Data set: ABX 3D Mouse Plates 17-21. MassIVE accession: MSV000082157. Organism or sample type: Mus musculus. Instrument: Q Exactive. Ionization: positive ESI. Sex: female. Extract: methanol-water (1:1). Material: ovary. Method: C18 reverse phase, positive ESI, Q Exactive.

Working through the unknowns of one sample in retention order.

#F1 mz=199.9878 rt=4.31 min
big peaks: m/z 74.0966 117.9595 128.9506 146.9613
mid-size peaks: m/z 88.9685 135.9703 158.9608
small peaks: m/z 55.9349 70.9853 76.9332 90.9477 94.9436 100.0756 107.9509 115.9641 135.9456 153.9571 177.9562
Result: Reads as inorganic or metal-containing ion.

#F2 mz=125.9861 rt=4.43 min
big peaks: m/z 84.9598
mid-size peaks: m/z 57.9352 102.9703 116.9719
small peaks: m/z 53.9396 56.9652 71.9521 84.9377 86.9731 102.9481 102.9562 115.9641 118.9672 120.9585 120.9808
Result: Reads as inorganic or metal-containing ion.

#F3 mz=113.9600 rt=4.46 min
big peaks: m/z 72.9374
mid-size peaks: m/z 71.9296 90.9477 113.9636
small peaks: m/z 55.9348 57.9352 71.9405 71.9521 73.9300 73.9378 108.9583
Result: Reads as inorganic or metal-containing ion.

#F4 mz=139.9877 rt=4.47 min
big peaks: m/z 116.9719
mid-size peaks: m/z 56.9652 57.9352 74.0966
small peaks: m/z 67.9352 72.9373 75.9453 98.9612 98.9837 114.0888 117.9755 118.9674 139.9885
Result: Reads as inorganic or metal-containing ion.

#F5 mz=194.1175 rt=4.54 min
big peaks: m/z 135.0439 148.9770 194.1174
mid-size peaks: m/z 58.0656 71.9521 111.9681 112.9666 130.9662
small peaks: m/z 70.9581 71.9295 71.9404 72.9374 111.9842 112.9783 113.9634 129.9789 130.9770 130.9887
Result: [M]+ of C11H16NO2; best candidate, uncertain: (4-carboxyphenyl)methyl-trimethylazanium, C[N+](C)(C)Cc1ccc(C(=O)O)cc1.

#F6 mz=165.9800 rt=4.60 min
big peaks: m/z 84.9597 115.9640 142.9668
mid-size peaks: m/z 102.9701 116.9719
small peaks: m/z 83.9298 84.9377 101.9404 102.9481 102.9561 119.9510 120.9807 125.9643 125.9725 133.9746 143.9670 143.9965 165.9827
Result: Reads as inorganic or metal-containing ion.

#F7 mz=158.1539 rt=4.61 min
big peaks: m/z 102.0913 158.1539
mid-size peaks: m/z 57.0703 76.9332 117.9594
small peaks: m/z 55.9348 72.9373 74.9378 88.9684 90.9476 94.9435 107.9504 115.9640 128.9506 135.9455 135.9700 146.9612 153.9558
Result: Ion C9H20NO+, likely [M+H]+ of C9H19NO; structure open.

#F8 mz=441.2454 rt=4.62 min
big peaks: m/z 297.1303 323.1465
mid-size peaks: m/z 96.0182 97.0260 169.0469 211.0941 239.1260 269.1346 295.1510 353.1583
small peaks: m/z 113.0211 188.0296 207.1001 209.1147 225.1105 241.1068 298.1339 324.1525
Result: Ion C21H38NaO8+, likely [M+Na]+ of C21H38O8; structure open.
Peaks: 97.0260 C3H6NaO2+ | 169.0469 C6H10NaO4+ | 207.1001 C10H16NaO3+ | 209.1147 C10H18NaO3+ | 211.0941 C9H16NaO4+ | 225.1105 C10H18NaO4+ | 239.1260 C11H20NaO4+ | 295.1510 C14H24NaO5+ loss of C7H14O3 | 297.1303 C13H22NaO6+ loss of C8H16O2 | 323.1465 C15H24NaO6+ loss of C6H14O2 | 353.1583 C16H26NaO7+ loss of C5H12O

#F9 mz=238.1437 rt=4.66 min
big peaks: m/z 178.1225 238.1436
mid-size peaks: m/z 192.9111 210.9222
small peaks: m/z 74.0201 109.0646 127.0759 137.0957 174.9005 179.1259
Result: Ion C13H20NO3+, likely [M+H]+ of C13H19NO3; structure open.
Peaks: 137.0957 C9H13O+ loss of C4H7NO2 | 178.1225 C11H16NO+ loss of C2H4O2 | 238.1436 precursor

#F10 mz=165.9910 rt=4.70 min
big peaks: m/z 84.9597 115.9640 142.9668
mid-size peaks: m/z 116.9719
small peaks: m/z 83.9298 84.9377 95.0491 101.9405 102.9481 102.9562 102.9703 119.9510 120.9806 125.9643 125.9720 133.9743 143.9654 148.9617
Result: Reads as inorganic or metal-containing ion.

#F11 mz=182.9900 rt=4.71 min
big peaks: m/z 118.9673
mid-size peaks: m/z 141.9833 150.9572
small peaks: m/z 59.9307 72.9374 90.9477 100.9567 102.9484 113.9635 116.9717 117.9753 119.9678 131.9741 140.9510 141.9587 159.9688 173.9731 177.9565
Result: Reads as inorganic or metal-containing ion.

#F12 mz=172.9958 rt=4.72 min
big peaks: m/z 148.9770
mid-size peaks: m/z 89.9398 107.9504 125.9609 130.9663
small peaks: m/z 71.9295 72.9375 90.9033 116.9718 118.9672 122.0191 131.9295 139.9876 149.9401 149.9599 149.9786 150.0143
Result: Reads as inorganic or metal-containing ion.

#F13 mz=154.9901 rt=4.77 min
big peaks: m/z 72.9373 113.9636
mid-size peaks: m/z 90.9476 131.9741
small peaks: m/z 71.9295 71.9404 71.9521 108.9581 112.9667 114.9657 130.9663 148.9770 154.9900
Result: Reads as inorganic or metal-containing ion.

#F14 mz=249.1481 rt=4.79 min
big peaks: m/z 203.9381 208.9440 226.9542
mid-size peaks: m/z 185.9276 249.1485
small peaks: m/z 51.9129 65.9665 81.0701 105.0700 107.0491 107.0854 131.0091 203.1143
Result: Ion formula C15H21O3+; adduct and structure open. This scan alone may not settle the call. Much of the strong signal is not assigned to this ion.

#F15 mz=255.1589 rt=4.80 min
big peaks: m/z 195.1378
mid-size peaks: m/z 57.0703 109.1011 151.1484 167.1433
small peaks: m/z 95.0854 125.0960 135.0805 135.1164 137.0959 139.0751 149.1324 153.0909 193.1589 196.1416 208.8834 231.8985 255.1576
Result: Ion C14H23O4+, likely [M+H]+ of C14H22O4; structure open.
Peaks: 57.0703 C4H9+ loss of C10H14O4 | 109.1011 C8H13+ loss of C6H10O4 | 135.0805 C9H11O+ loss of C5H12O3 | 137.0959 C9H13O+ loss of C5H10O3 | 139.0751 C8H11O2+ loss of C6H12O2 | 149.1324 C11H17+ loss of C3H6O4 | 151.1484 C11H19+ loss of C3H4O4 | 167.1433 C11H19O+ loss of C3H4O3 | 195.1378 C12H19O2+ loss of C2H4O2 | 255.1576 precursor
